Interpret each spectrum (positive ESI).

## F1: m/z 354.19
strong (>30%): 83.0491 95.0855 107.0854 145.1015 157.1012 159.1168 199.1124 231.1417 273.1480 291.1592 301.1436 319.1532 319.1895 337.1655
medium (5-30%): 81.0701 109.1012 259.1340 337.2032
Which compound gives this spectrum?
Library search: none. Formula: undetermined. Low-mass fragments fit 159.1168 C12H15+, 157.1012 C12H13+, 145.1015 C11H13+, 109.1012 C8H13+, 107.0854 C8H11+, 95.0855 C7H11+, 83.0491 C5H7O+, 81.0701 C6H9+. RT 445 s.

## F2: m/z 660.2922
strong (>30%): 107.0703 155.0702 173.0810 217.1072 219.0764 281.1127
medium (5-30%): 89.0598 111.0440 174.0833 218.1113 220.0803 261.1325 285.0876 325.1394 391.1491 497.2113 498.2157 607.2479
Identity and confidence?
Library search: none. Formula: undetermined. Low-mass fragments fit 155.0702 C8H11O3+, 111.0440 C6H7O2+, 107.0703 C4H11O3+, 89.0598 C4H9O2+. Often a marker: 89.0598 (polyethylene glycol unit); isomers are possible. RT 446 s.

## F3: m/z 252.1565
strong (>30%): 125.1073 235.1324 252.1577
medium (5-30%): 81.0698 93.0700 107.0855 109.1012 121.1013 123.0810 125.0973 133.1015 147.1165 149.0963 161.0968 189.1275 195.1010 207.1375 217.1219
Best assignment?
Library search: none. Formula: undetermined. Low-mass fragments fit 109.1012 C8H13+, 81.0698 C6H9+. RT 449 s.

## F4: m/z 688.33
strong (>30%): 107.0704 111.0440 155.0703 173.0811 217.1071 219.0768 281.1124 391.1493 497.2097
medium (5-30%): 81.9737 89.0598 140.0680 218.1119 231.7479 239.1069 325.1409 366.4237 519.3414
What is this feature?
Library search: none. Formula: undetermined. Low-mass fragments fit 155.0703 C8H11O3+, 111.0440 C6H7O2+, 107.0704 C4H11O3+, 89.0598 C4H9O2+. Often a marker: 89.0598 (polyethylene glycol unit); isomers are possible. RT 447 s.

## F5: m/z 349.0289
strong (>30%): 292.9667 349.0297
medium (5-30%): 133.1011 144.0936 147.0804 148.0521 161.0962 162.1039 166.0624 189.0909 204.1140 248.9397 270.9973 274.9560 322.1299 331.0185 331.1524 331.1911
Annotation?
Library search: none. Formula: undetermined. Low-mass fragments fit 133.1011 C10H13+. RT 444 s.

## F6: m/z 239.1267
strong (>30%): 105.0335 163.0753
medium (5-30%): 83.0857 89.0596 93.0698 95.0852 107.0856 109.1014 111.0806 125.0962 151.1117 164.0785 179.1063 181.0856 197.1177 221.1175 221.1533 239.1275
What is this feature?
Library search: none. Formula: undetermined. Low-mass fragments fit 151.1117 C10H15O+, 125.0962 C8H13O+, 111.0806 C7H11O+, 109.1014 C8H13+, 107.0856 C8H11+, 95.0852 C7H11+, 93.0698 C7H9+, 89.0596 C4H9O2+, 83.0857 C6H11+. RT 444 s.

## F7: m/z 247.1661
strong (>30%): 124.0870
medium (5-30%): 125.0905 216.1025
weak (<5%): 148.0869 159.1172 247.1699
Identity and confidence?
Possibly a dimer of the ion at 124.0870. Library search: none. Formula: undetermined. Low-mass fragments fit 124.0870 C6H10N3+. RT 436 s.

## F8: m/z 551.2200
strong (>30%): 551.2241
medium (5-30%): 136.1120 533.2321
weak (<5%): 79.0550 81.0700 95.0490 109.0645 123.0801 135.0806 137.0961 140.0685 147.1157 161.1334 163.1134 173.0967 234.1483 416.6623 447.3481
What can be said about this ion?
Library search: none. Formula: undetermined. Low-mass fragments fit 137.0961 C9H13O+, 136.1120 C9H14N+, 135.0806 C9H11O+, 95.0490 C6H7O+, 81.0700 C6H9+. RT 442 s.

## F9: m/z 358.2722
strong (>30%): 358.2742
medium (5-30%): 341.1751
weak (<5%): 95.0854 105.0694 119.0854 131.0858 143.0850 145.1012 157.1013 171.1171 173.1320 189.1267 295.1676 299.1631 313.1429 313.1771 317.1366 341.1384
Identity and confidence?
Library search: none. Formula: undetermined. Low-mass fragments fit 173.1320 C13H17+, 157.1013 C12H13+, 145.1012 C11H13+, 143.0850 C11H11+, 131.0858 C10H11+, 119.0854 C9H11+, 105.0694 C8H9+, 95.0854 C7H11+. RT 445 s.

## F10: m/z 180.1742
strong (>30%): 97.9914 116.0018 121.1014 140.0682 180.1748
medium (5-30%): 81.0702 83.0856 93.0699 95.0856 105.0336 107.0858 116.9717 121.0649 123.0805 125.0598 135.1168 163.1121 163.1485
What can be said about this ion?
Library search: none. Formula: undetermined. Low-mass fragments fit 163.1485 C12H19+, 135.1168 C10H15+, 121.1014 C9H13+, 107.0858 C8H11+, 95.0856 C7H11+, 93.0699 C7H9+, 83.0856 C6H11+, 81.0702 C6H9+. RT 446 s.

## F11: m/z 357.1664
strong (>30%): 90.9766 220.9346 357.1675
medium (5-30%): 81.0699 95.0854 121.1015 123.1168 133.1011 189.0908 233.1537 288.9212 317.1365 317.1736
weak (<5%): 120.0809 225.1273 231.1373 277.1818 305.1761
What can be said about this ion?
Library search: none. Formula: undetermined. Low-mass fragments fit 133.1011 C10H13+, 123.1168 C9H15+, 121.1015 C9H13+, 120.0809 C8H10N+, 95.0854 C7H11+, 81.0699 C6H9+. RT 451 s.

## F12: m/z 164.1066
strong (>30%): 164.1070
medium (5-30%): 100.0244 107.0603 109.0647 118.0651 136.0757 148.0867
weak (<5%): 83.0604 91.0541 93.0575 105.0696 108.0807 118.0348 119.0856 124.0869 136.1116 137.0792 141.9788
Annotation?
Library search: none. Formula: undetermined. Low-mass fragments fit 148.0867 C8H10N3+, 136.1116 C9H14N+, 136.0757 C8H10NO+, 124.0869 C6H10N3+, 119.0856 C9H11+, 118.0651 C8H8N+, 109.0647 C7H9O+, 108.0807 C7H10N+, 107.0603 C6H7N2+, 105.0696 C8H9+, 91.0541 C7H7+. Often a marker: 136.0757 (tyrosine immonium), 91.0541 (benzyl or tropylium); isomers are possible. RT 436 s.

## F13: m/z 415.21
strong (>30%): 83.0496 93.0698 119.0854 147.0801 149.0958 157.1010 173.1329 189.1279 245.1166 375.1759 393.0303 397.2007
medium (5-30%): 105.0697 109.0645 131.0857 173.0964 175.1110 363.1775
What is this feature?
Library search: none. Formula: undetermined. Low-mass fragments fit 173.1329 C13H17+, 157.1010 C12H13+, 131.0857 C10H11+, 119.0854 C9H11+, 105.0697 C8H9+, 93.0698 C7H9+, 83.0496 C5H7O+. RT 437 s.

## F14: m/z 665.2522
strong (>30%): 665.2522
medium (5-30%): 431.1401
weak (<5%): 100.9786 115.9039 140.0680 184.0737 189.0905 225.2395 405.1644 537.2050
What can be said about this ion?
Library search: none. Formula: undetermined. RT 447 s.

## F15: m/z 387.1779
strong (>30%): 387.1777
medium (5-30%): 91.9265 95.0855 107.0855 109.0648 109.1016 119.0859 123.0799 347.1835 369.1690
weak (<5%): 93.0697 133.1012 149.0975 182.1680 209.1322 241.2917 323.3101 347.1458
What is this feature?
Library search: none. Formula: undetermined. Low-mass fragments fit 133.1012 C10H13+, 119.0859 C9H11+, 109.1016 C8H13+, 109.0648 C7H9O+, 107.0855 C8H11+, 95.0855 C7H11+, 93.0697 C7H9+. RT 450 s.

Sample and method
Source given for the study: environmental samples
Acquired on: Q Exactive
Preparation in this study: Seawater extracted on PPL solid-phase cartridges, eluted with methanol; LC-MS/MS in positive mode on a Q Exactive.
This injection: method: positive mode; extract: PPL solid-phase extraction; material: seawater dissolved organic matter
Project: Marine DOM Hawaii K-Bay Survey
